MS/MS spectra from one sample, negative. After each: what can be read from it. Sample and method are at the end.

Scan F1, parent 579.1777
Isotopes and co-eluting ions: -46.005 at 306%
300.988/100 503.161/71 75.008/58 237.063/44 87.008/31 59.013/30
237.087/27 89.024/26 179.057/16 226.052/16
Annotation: Tentative composition C20H35O19-. Another ion of the same compound would help confirm this. Confidence 0.65. Retention 86 s. Energy setting: 40.
Assigned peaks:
  300.988 C3H9O16-
  89.024 C3H5O3-
  87.008 C3H3O3-
  75.008 C2H3O3-
  59.013 C2H3O2-

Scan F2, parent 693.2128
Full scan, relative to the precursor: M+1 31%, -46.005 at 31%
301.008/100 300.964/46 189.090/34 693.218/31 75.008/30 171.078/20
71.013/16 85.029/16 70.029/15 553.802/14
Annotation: Unknown. Retention 88 s. Energy setting: 40.

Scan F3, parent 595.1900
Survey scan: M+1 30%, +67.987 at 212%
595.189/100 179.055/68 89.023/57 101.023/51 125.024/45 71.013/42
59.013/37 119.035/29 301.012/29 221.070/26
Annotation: No annotation. Retention 87 s. Energy setting: 40.

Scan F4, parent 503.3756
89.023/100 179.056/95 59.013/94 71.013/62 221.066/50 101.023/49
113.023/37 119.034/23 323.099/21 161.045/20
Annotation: No annotation. The spectrum may be mixed. Retention 88 s. Energy setting: 40.

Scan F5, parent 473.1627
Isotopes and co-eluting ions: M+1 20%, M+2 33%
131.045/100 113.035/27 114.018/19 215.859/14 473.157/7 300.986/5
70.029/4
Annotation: Not annotated. Retention 90 s. Energy setting: 40.

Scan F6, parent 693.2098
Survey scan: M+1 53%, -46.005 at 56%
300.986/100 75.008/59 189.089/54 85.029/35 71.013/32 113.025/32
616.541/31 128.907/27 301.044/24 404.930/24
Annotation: Tentative composition C25H41O22-. Retention 86 s. Energy setting: 40.

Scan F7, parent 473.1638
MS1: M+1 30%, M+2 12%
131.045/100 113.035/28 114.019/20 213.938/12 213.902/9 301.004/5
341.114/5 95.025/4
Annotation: Formula candidates: C17H33N2O9S2- (score 0.09, explains 75%). Retention 88 s. Energy setting: 40.

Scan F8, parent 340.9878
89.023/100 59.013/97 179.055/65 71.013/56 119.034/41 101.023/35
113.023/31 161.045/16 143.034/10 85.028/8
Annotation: Unknown. The spectrum may be mixed. Retention 87 s. Energy setting: 40.

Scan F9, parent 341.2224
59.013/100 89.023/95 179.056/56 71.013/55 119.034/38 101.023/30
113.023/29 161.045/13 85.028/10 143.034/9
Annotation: Not annotated. The spectrum may be mixed. Retention 91 s. Energy setting: 40.

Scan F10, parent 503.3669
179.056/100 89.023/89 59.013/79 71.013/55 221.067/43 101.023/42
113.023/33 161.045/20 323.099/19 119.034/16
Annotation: Not annotated. The spectrum may be mixed. Retention 87 s. Energy setting: 40.

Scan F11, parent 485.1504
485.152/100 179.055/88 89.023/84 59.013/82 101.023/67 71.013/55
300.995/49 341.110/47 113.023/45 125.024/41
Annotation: Formula candidates: C23H25N4O6S- (score 0.22, explains 88%). Retention 90 s. Energy setting: 40.

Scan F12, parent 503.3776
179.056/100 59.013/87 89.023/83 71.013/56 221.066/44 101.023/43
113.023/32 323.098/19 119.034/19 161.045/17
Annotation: No confident match or formula. The spectrum may be mixed. Retention 88 s. Energy setting: 40.

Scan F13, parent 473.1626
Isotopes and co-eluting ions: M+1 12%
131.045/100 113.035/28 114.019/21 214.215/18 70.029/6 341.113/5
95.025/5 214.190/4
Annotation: No confident match or formula. Retention 87 s. Energy setting: 40.

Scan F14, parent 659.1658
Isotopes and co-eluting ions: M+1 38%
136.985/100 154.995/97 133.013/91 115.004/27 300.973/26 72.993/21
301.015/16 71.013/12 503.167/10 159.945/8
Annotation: Tentative composition C22H36NaO21-. Another ion of the same compound would help confirm this. Confidence 0.67. Retention 90 s. Energy setting: 40.
Assigned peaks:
  301.015 C9H10NaO10-
  154.995 C4H4NaO5-
  136.985 C4H2NaO4-
  133.013 C4H5O5-
  72.993 C2HO3-
  71.013 C3H3O2-

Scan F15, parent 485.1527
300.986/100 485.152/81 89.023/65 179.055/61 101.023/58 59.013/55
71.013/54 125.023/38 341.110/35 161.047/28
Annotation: Precursor loses C12H20O10 to 161.047. Retention 90 s. Energy setting: 40.

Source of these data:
Source: Triticum aestivum
MS platform: Thermo Q Exactive HF-X Orbitrap
Strain: Zhengmai 7698
Material: grain
Extract: 80% methanol
Method: negative polarity, C18
Sample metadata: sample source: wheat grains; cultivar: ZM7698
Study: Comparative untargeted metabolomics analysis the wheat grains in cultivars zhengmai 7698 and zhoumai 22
